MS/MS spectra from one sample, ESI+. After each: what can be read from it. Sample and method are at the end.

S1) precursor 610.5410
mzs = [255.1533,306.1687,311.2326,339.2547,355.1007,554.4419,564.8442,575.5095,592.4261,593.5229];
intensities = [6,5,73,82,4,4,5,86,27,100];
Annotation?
Tentative composition C37H72NO5+. Retention 1348 s.

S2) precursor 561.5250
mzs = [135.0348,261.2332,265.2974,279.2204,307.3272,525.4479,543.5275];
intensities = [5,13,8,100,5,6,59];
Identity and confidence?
Tentative composition C37H69O3+. A better scan would help confirm this. Some main peaks are unassigned, so the spectrum may be mixed. Retention 1324 s.

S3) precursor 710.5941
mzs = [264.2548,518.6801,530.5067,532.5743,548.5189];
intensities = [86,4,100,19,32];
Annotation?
C42H80NO7+; most likely C42H81NO8 as [M+H-H2O]+. No structure assigned. A better scan would help confirm this. Retention 1282 s.
Assigned peaks: 530.5067 C36H66O2+•

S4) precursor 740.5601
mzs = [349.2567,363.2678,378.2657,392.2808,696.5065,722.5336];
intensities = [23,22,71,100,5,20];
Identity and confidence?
Ion formula C42H79NO7P+; adduct and structure open. Class: Glycerophospholipids. A better scan would help confirm this. Retention 1349 s.
Assigned peaks: 363.2678 C19H40O4P+; 378.2657 C22H36NO4+; 392.2808 C23H38NO4+

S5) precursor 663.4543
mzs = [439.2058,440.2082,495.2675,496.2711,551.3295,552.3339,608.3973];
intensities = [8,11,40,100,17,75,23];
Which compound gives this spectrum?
Likely Tris(2,4-di-tert-butylphenyl)phosphate, CC(C)(C)c1ccc(OP(=O)(Oc2ccc(C(C)(C)C)cc2C(C)(C)C)Oc2ccc(C(C)(C)C)cc2C(C)(C)C)c(C(C)(C)C)c1 (C42H63O4P, [M+H]+). Retention 1316 s.

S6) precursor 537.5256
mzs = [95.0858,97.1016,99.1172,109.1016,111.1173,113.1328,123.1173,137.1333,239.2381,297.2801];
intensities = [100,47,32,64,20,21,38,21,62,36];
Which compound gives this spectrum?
Candidate ion formulas, none certain: C35H69O3+ 0.89. The first would be C35H68O3 as [M+H]+. If C35H69O3+: peaks explained: 297.2801 C19H37O2+, 239.2381 C16H31O+, 137.1333 C10H17+, 123.1173 C9H15+, 113.1328 C8H17+, 111.1173 C8H15+, 109.1016 C8H13+, 99.1172 C7H15+, 97.1016 C7H13+, 95.0858 C7H11+. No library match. Retention 1364 s.

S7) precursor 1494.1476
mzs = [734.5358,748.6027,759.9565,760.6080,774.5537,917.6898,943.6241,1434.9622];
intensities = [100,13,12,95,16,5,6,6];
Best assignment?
Tentative composition C80H164N2NaO16P2+. Another ion of the same compound would help confirm this. Some main peaks are unassigned, so the spectrum may be mixed. Retention 1239 s.

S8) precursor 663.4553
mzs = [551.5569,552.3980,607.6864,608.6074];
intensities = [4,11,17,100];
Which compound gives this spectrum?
Ion formula C42H64O4P+; adduct and structure open. A better scan would help confirm this. Some main peaks are unassigned, so the spectrum may be mixed. Retention 1284 s.

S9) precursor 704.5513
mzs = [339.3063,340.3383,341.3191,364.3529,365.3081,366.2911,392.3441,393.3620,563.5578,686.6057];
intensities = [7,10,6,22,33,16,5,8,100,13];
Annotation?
Tentative composition C39H77NO7P+. What was isolated is the M+2 isotope of that ion. Retention 1330 s.

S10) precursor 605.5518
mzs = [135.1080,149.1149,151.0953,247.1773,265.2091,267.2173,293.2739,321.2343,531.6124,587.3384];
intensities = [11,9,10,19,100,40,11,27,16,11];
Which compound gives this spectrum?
Ion formula C39H73O4+; adduct and structure open. A better scan would help confirm this. Some main peaks are unassigned, so the spectrum may be mixed. Retention 1353 s.

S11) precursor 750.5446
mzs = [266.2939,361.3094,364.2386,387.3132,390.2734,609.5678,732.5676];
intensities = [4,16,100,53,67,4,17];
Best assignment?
Ion formula C43H77NO7P+; adduct and structure open. A better scan would help confirm this. Retention 1243 s.

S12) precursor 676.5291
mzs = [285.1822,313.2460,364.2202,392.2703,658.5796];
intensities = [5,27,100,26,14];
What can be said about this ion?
Ion formula C37H75NO7P+; adduct and structure open. A better scan would help confirm this. Retention 1321 s.

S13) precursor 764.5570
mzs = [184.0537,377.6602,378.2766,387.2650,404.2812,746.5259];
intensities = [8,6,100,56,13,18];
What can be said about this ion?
Ion formula C44H79NO7P+; adduct and structure open. Class: Glycerophospholipids. A better scan would help confirm this. Retention 1290 s.
Assigned peaks: 378.2766 C19H41NO4P+; 404.2812 C24H38NO4+; 746.5259 C44H75O7P+•

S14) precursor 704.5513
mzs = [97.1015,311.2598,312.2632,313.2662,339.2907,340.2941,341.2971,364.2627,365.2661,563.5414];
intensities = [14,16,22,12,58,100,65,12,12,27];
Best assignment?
Low-mass fragments fit 97.1015 C7H13+. No confident formula. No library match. Retention 1330 s.

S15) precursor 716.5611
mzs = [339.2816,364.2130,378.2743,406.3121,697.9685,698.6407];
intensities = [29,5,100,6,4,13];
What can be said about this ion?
Tentative composition C40H79NO7P+. A better scan would help confirm this. Retention 1353 s.

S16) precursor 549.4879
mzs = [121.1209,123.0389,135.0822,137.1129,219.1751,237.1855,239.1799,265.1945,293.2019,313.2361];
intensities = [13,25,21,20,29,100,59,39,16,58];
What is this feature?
Ion formula C35H65O4+; adduct and structure open. A better scan would help confirm this. Retention 1342 s.

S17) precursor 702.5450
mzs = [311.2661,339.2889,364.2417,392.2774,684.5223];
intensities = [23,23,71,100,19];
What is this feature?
Ion formula C39H77NO7P+; adduct and structure open. A better scan would help confirm this. Retention 1337 s.

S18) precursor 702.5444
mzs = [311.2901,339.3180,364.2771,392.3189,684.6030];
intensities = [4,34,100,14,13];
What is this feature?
C39H77NO7P+; most likely C39H76NO7P as [M+H]+. No structure assigned. Class: Glycerophospholipids. A better scan would help confirm this. Retention 1327 s.
Assigned peaks: 392.3189 C24H42NO3+

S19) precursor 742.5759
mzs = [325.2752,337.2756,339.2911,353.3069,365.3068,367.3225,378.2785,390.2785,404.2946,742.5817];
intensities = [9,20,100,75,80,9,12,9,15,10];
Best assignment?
Tentative composition C42H81NO7P+. Retention 1366 s.
Assigned peaks: 325.2752 C20H37O3+; 337.2756 C21H37O3+; 339.2911 C21H39O3+; 353.3069 C22H41O3+; 365.3068 C23H41O3+; 367.3225 C23H43O3+; 378.2785 C19H41NO4P+; 390.2785 C20H41NO4P+; 742.5817 precursor

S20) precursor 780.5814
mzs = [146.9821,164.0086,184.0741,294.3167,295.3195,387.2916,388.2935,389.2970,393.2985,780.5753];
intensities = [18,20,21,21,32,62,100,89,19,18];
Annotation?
No confident formula. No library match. Retention 1333 s.

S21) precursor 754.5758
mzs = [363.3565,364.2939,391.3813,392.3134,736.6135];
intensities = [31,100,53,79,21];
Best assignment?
Tentative composition C43H81NO7P+. A better scan would help confirm this. Retention 1361 s.

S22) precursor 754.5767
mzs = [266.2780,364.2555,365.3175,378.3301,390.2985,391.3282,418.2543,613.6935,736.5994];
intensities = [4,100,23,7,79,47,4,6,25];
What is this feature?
Tentative composition C43H81NO7P+. Retention 1353 s.

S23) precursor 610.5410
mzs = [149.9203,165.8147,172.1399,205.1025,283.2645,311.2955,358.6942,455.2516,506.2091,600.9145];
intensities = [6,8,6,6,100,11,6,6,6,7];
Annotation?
Tentative composition C37H72NO5+. Retention 1347 s.
Assigned peaks: 283.2645 C18H35O2+; 311.2955 C20H39O2+

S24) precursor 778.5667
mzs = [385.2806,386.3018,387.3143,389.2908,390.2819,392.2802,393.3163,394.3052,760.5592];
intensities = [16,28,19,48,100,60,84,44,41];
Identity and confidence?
Tentative composition C45H79NO7P+. What was isolated is the M+2 isotope of that ion. Retention 1309 s.

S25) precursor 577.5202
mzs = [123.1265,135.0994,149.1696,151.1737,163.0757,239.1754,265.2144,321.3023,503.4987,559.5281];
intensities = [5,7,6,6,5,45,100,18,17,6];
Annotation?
Tentative composition C37H69O4+. A better scan would help confirm this. Retention 1270 s.

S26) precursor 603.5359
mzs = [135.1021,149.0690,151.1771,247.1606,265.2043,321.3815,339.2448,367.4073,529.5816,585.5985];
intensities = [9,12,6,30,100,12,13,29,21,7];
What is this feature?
Ion formula C39H71O4+; adduct and structure open. A better scan would help confirm this. Some main peaks are unassigned, so the spectrum may be mixed. Retention 1292 s.

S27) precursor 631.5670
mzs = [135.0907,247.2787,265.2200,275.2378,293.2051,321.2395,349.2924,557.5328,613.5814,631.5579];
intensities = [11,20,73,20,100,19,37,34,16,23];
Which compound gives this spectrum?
Ion formula C41H75O4+; adduct and structure open. A better scan would help confirm this. Some main peaks are unassigned, so the spectrum may be mixed. Retention 1358 s.

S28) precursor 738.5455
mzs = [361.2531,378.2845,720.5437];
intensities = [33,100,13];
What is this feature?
Tentative composition C42H77NO7P+. A better scan would help confirm this. Retention 1287 s.

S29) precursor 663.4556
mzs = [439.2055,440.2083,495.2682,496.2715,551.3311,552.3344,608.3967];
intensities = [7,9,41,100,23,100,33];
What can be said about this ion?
Likely Tris(2,4-di-tert-butylphenyl)phosphate, CC(C)(C)c1ccc(OP(=O)(Oc2ccc(C(C)(C)C)cc2C(C)(C)C)Oc2ccc(C(C)(C)C)cc2C(C)(C)C)c(C(C)(C)C)c1 (C42H63O4P, [M+H]+). Retention 1293 s.

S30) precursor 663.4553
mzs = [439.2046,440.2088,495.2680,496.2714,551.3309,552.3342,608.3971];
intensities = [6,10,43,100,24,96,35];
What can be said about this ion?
Likely Tris(2,4-di-tert-butylphenyl)phosphate, CC(C)(C)c1ccc(OP(=O)(Oc2ccc(C(C)(C)C)cc2C(C)(C)C)Oc2ccc(C(C)(C)C)cc2C(C)(C)C)c(C(C)(C)C)c1 (C42H63O4P, [M+H]+). Retention 1284 s.

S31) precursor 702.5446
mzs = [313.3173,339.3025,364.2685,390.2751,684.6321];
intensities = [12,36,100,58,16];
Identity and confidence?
Tentative composition C39H77NO7P+. A better scan would help confirm this. Retention 1319 s.

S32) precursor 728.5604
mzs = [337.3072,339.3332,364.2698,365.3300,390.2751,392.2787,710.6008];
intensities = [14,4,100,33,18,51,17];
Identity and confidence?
Tentative composition C41H79NO7P+. Retention 1348 s.

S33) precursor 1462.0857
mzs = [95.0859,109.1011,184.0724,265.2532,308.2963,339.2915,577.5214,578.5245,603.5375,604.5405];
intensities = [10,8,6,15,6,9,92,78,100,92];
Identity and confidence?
Low-mass fragments fit 109.1011 C8H13+, 95.0859 C7H11+. No confident formula. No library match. Retention 1275 s.

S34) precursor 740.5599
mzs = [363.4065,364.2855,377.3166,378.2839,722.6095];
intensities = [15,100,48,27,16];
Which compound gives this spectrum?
Ion formula C42H79NO7P+; adduct and structure open. A better scan would help confirm this. Retention 1329 s.

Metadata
Species: Homo sapiens
Instrument: LTQ Orbitrap Velos
Preparation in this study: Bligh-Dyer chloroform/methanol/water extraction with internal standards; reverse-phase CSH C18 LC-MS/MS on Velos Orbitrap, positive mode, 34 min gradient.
Material: cells
Strain: HEK293T-ACE2
Time: 24 h
Treatment: mock infection
Project: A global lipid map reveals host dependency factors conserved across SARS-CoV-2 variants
